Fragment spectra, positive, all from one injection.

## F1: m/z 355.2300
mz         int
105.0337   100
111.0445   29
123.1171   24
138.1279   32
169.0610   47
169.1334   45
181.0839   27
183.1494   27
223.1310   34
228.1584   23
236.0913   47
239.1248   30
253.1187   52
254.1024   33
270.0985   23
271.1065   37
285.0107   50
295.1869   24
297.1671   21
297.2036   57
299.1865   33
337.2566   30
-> Small ions: 138.1279 C9H16N+, 123.1171 C9H15+. No formula scored well. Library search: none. tR 401 s.

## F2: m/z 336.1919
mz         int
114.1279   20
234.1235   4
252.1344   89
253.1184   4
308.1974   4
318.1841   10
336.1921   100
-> Tentative formulas, best first: C17H26N3O4+ 0.78; C15H31NO5P+ 0.12. The first would be C17H25N3O4 as [M+H]+. Under C17H26N3O4+: assigned ions: 308.1974 C16H26N3O3+, 253.1184 C12H17N2O4+, 252.1344 C12H18N3O3+, 234.1235 C12H16N3O2+, 114.1279 C7H16N+. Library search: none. tR 388 s.

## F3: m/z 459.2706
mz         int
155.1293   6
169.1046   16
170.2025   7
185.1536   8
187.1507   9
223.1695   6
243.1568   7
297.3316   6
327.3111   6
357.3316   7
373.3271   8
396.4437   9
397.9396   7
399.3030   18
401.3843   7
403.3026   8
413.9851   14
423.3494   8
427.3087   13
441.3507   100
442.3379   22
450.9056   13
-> Best ion formula, uncertain: C22H39N2O8+. This ion alone may not settle the call. Much of the strong signal is not assigned to this ion. tR 433 s.

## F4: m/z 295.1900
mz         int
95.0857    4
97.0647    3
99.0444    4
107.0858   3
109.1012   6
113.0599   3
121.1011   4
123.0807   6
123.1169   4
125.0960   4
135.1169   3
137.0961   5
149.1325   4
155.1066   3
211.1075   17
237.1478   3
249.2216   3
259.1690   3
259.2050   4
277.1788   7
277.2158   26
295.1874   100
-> Precursor loses H2O to 277.1788, 2 H2O to 259.1690, C6H10O4 to 149.1325. Small ions: 149.1325 C11H17+, 135.1169 C10H15+, 123.1169 C9H15+, 121.1011 C9H13+, 109.1012 C8H13+, 107.0858 C8H11+, 95.0857 C7H11+. No formula scored well. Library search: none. tR 402 s.

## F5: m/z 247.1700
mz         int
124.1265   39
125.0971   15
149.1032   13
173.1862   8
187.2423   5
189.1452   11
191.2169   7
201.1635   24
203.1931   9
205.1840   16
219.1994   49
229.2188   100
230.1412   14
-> Best ion formula, uncertain: C16H23O2+. A better scan would help confirm this. Much of the strong signal is not assigned to this ion. tR 407 s.

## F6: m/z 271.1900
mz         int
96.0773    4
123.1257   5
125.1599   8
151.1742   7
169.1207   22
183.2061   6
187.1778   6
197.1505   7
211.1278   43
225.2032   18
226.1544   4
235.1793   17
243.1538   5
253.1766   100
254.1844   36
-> Best ion formula, uncertain: C15H27O4+. tR 353 s.

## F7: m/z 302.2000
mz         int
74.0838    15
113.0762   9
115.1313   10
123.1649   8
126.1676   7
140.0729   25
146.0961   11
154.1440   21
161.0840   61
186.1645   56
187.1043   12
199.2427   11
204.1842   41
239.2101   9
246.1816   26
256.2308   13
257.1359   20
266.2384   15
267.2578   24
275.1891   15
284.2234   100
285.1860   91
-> Precursor loses HCN to 275.1891. No formula scored well. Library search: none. tR 354 s.

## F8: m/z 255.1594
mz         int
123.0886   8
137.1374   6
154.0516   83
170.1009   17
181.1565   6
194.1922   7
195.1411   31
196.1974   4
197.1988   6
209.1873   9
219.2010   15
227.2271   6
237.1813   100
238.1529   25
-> Best ion formula, uncertain: C14H23O4+. This ion alone may not settle the call. Much of the strong signal is not assigned to this ion. tR 370 s.

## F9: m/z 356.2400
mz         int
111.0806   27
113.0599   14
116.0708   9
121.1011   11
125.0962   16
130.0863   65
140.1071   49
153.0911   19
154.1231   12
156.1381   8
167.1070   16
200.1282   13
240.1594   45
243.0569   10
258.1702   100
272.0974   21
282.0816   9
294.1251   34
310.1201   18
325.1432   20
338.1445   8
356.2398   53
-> Small ions: 121.1011 C9H13+, 116.0708 C5H10NO2+. Tentative formulas, best first: C19H34NO5+ 0.09. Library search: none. tR 389 s.

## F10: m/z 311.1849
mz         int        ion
109.1015   2          C8H13+
123.0419   4
123.0805   2          C8H11O+ (C9H16O4 lost)
125.0957   2          C8H13O+ (C9H14O4 lost)
139.0730   4
149.0959   2          C10H13O+ (C7H14O4 lost)
167.1048   2
179.1043   2
181.0836   3
195.0995   2
209.1171   16         C12H17O3+ (C5H10O2 lost)
221.1144   7
223.1667   3
237.1119   35         C13H17O4+ (C4H10O lost)
237.1476   2          C14H21O3+ (C3H6O2 lost)
251.1616   11
253.1409   7
253.2267   2
255.1226   8          C13H19O5+ (C4H8 lost)
279.1566   13
293.1732   5          C17H25O4+ (H2O lost)
311.1830   100        C17H27O5+ precursor
-> Best ion formula, uncertain: C17H27O5+. tR 337 s.

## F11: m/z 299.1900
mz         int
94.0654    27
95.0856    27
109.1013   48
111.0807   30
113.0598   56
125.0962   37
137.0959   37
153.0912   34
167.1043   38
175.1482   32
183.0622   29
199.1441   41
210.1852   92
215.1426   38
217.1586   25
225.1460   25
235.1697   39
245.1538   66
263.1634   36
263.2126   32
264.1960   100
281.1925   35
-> Precursor loses HCl to 263.2126. Small ions: 109.1013 C8H13+, 95.0856 C7H11+, 94.0654 C6H8N+. No formula scored well. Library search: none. tR 321 s.

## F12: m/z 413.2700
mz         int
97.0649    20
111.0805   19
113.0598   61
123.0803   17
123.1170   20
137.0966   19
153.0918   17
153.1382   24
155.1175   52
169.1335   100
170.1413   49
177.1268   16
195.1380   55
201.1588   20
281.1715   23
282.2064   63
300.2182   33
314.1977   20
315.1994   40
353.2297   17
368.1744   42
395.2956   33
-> Small ions: 153.1382 C9H17N2+, 123.1170 C9H15+. No formula scored well. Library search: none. tR 428 s.

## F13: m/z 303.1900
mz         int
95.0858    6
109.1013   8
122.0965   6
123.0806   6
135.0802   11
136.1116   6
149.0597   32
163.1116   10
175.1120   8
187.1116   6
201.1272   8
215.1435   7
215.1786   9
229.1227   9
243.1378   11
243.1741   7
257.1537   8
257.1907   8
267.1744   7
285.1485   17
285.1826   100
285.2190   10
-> Small ions: 136.1116 C9H14N+, 122.0965 C8H12N+, 109.1013 C8H13+, 95.0858 C7H11+. No formula scored well. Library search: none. tR 424 s.

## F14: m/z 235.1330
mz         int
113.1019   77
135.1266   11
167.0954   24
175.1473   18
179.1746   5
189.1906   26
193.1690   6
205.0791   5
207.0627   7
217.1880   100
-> Ion formula C14H19O3+; adduct and structure open. A better scan would help confirm this. Much of the strong signal is not assigned to this ion. tR 427 s.

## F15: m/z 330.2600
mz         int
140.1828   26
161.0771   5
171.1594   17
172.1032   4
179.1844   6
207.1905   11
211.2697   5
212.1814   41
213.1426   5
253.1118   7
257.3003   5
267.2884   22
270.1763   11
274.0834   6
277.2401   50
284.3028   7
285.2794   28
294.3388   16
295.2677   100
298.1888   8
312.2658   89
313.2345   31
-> Precursor loses NH3 to 313.2345. Small ions: 171.1594 C8H19N4+. No formula scored well. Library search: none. tR 431 s.

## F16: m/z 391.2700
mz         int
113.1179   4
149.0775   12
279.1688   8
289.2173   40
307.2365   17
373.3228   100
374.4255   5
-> Ion formula C21H35N4O3+; adduct and structure open. A better scan would help confirm this. Much of the strong signal is not assigned to this ion. tR 357 s.

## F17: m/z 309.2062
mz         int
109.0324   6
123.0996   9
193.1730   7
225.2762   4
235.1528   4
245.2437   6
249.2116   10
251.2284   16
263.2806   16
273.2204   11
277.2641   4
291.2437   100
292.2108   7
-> Best ion formula, uncertain: C18H29O4+. A better scan would help confirm this. Much of the strong signal is not assigned to this ion. tR 393 s.

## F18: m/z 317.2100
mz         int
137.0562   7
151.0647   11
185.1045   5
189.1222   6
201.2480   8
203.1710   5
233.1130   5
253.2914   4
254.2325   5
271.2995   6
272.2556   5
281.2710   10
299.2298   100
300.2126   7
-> Ion formula C20H29O3+; adduct and structure open. A better scan would help confirm this. Much of the strong signal is not assigned to this ion. tR 357 s.

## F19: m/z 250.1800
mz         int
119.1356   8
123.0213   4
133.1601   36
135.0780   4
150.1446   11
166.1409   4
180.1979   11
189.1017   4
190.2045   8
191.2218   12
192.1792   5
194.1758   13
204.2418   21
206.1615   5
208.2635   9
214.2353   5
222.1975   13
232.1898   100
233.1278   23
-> Best ion formula, uncertain: C15H24NO2+. Much of the strong signal is not assigned to this ion. tR 419 s.

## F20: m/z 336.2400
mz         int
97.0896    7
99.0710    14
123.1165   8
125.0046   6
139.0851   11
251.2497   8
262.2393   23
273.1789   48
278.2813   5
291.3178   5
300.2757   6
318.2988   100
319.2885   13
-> Precursor loses C2H2O3 to 262.2393. Small ions: 123.1165 C9H15+. No formula scored well. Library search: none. tR 325 s.

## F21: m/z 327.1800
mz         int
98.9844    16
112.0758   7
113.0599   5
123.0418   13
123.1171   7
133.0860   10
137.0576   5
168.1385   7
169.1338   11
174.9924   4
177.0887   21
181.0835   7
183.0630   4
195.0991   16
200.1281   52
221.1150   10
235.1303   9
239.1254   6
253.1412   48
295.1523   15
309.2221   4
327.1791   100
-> Small ions: 123.1171 C9H15+. No formula scored well. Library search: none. tR 347 s.

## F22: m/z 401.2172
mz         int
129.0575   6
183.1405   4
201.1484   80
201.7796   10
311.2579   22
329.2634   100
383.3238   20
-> Ion formula C20H33O8+; adduct and structure open. A better scan would help confirm this. Much of the strong signal is not assigned to this ion. tR 432 s.

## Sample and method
Organism: Mus musculus; MERS coronavirus
Acquired on: LTQ Orbitrap Velos
Time: day 7
Treatment: icMERS-CoV MA1 infection, 5x10^6 pfu
Method: lipidomics LC-MS/MS positive mode, LTQ Orbitrap Velos, HSS T3
Material: lung
Dose: 5x10^6 pfu
Strain: C57BL/6J-hDPP4
Study: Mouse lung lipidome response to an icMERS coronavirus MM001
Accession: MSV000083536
